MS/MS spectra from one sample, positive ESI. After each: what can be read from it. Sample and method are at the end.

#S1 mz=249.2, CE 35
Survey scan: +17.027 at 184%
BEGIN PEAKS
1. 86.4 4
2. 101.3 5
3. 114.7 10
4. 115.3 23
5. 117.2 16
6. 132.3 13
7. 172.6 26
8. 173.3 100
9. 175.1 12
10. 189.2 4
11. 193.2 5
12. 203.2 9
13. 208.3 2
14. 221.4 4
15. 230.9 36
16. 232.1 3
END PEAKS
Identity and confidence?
Tentative composition C13H29O4+. The call may need more than this one scan. RT = 11.6 min

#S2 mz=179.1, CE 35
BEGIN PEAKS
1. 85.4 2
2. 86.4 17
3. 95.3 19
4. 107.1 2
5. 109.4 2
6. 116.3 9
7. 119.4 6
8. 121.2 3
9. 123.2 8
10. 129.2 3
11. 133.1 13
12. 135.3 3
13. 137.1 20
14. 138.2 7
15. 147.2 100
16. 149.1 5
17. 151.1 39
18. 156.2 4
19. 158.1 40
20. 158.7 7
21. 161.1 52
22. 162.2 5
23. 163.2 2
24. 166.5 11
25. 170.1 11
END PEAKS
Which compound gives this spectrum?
Tentative composition C10H15N2O+. The call may need more than this one scan. RT = 12.4 min

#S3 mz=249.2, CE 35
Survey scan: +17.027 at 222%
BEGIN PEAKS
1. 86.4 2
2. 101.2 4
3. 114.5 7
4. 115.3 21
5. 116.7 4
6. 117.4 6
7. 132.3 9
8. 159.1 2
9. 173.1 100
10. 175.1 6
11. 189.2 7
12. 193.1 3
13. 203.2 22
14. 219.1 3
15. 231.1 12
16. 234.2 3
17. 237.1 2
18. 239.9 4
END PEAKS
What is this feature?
Tentative composition C13H29O4+. The call may need more than this one scan. RT = 12.6 min

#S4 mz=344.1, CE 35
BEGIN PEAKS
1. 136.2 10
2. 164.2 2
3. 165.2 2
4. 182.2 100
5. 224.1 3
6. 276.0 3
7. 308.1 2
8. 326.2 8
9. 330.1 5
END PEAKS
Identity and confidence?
Tentative composition C15H22NO8+. The call may need more than this one scan. RT = 12.8 min

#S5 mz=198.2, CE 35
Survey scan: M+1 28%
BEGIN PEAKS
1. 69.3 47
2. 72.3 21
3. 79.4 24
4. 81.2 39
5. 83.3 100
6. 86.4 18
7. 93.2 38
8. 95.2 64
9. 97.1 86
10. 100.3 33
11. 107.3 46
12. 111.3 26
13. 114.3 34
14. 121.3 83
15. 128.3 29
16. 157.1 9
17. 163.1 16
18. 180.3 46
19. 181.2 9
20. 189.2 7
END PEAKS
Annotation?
Tentative composition C12H24NO+. The call may need more than this one scan. RT = 12.9 min

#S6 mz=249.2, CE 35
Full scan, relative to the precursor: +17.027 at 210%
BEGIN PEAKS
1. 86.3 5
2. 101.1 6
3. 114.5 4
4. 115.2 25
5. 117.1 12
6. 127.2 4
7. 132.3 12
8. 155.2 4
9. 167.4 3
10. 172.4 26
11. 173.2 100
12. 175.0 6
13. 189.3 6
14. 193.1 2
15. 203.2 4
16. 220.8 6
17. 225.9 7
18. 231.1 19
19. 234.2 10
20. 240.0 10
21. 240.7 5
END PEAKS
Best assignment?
Tentative composition C13H29O4+. The call may need more than this one scan. RT = 13.2 min

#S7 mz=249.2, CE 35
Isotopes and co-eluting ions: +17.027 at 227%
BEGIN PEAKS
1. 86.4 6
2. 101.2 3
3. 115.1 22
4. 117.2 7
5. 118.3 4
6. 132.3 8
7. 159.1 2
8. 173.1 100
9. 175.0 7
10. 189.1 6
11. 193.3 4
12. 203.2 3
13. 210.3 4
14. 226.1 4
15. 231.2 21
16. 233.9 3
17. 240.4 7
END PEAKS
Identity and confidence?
Tentative composition C13H29O4+. The call may need more than this one scan. RT = 13.6 min

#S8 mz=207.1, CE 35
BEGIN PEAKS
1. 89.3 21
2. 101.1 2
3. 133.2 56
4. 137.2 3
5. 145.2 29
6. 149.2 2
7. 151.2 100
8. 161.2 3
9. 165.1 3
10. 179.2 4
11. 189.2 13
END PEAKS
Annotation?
Tentative composition C11H15N2O2+. The call may need more than this one scan. RT = 15.1 min

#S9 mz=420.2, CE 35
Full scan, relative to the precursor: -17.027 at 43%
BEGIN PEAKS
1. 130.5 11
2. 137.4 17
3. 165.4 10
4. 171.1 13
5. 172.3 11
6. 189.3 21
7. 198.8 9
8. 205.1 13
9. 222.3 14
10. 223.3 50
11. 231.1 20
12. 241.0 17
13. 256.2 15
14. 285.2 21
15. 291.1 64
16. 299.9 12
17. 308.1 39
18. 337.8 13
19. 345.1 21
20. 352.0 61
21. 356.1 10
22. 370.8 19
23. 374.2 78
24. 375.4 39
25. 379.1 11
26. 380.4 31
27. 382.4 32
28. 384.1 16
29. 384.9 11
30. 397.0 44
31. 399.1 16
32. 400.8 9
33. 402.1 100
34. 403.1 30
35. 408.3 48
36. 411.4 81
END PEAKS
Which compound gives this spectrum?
Tentative composition C19H34NO9+. The call may need more than this one scan. RT = 16.6 min

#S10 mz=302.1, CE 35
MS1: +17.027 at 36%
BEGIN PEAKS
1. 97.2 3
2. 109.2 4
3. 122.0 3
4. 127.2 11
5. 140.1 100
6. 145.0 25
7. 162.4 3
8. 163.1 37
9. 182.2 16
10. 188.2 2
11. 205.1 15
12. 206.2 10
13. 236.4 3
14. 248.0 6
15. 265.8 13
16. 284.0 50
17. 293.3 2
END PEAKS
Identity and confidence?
Tentative composition C13H20NO7+. The call may need more than this one scan. RT = 19.0 min

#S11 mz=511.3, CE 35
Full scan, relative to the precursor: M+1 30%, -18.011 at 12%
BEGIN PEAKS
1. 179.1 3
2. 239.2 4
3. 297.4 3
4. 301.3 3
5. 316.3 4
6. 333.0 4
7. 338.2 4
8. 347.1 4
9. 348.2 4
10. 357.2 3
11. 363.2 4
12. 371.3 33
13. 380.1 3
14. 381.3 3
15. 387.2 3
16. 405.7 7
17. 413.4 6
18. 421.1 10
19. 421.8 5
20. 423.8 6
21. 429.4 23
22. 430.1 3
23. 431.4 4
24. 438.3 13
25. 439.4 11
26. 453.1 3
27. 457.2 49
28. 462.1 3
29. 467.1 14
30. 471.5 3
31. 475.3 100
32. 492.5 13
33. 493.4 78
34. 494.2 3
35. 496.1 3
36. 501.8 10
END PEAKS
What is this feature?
Tentative composition C26H48NaO8+. The call may need more than this one scan. RT = 20.5 min

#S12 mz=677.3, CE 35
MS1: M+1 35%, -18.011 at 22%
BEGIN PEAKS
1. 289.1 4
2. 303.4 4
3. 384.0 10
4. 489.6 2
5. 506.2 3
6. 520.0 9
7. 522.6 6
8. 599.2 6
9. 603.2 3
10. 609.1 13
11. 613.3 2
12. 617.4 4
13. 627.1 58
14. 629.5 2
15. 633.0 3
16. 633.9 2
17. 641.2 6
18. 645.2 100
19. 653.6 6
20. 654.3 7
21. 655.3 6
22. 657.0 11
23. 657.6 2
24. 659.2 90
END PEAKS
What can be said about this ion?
Tentative composition C35H41N4O10+. The call may need more than this one scan. RT = 25.6 min

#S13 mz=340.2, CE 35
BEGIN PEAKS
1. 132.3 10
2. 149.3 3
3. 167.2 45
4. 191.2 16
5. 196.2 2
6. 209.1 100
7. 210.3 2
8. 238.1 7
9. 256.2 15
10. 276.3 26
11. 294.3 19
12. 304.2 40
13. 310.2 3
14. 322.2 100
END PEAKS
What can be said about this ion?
Tentative composition C18H30NO5+. The call may need more than this one scan. RT = 26.2 min

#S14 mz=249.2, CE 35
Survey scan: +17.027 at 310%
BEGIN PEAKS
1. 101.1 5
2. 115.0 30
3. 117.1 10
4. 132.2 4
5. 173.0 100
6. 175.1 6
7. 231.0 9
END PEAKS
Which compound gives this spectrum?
Tentative composition C13H29O4+. The call may need more than this one scan. RT = 36.1 min

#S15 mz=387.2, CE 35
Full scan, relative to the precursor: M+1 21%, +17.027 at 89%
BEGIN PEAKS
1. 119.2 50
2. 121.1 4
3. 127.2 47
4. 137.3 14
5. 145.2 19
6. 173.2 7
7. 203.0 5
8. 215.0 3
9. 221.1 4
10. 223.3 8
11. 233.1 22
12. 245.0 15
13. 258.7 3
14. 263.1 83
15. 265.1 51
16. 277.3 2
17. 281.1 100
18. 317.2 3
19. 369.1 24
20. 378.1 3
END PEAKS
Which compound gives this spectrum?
Tentative composition C22H27O6+. The call may need more than this one scan. RT = 36.3 min

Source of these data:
Study organism: Spinacia oleracea
MS platform: LTQ-FT (Thermo Fisher Scientific)
This injection: organism: Spinacia oleracea; tissue: leaf; cultivar: Kanaji
Project: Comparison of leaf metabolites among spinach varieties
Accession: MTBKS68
